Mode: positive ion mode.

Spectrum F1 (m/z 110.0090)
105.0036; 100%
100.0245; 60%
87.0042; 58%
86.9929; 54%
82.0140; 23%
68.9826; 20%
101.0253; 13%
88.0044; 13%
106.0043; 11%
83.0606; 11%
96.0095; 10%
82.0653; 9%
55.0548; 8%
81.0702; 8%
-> Probably not a sample metabolite as such: magnesium adduct ion, MgC3H4NO2+. Confidence 0.96. RT 11.0 min.

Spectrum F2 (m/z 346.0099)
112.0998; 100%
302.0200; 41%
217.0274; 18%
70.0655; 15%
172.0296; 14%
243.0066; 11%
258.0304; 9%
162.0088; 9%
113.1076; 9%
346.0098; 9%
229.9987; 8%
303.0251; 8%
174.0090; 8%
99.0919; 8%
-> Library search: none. No formula scored well. Neutral losses: CO2 to 302.0200. Fragments with one fitting formula: 113.1076 C6H13N2+, 99.0919 C5H11N2+, 70.0655 C4H8N+. RT 11.1 min.

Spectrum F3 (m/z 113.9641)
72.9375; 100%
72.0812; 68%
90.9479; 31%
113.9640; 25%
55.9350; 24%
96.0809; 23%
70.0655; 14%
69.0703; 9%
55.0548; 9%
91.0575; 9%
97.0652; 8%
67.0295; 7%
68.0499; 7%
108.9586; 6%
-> Probably not a sample metabolite as such: iron adduct ion, FeC2H4NO+. A better scan would help confirm this. Confidence 0.95. RT 11.0 min.

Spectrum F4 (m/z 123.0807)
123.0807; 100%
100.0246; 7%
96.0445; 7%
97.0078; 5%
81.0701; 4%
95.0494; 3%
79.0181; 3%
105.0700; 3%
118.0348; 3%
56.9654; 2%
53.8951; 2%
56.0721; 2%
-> C8H11O+; most likely C8H10O as [M+H]+. No structure assigned. RT 11.0 min.

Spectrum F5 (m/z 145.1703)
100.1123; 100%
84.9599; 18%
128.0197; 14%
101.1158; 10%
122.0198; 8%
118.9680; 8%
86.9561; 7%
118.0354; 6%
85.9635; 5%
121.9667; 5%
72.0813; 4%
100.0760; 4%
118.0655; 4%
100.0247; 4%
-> C8H21N2+; most likely C8H20N2 as [M+H]+. No structure assigned. Confidence 0.74. RT 11.1 min.
Peak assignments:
72.0813 C4H10N+
100.1123 C6H14N+

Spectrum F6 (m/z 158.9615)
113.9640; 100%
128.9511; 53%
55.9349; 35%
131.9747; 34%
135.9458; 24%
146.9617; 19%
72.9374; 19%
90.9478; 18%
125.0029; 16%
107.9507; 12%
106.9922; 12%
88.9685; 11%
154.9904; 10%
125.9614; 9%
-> Reads as inorganic or metal-containing ion. Confidence 0.80. RT 11.1 min.

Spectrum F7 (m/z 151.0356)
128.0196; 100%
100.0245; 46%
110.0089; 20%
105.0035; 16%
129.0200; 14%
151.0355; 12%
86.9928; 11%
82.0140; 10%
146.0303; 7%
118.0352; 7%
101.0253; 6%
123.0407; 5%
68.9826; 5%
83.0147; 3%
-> Probably not a sample metabolite as such: magnesium adduct ion, MgC5H7N2O2+. Confidence 0.79. RT 10.9 min.

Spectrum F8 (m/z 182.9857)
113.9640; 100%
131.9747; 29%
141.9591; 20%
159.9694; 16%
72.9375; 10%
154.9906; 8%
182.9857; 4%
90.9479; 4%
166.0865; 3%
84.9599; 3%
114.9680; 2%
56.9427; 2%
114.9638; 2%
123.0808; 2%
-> Reads as inorganic or metal-containing ion. Confidence 0.80. RT 11.0 min.

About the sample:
Organism or sample type: Rattus norvegicus
Mass spectrometer: Q Exactive
Sex: male
Dataset: Nicotine Feeding Response Metabolomics
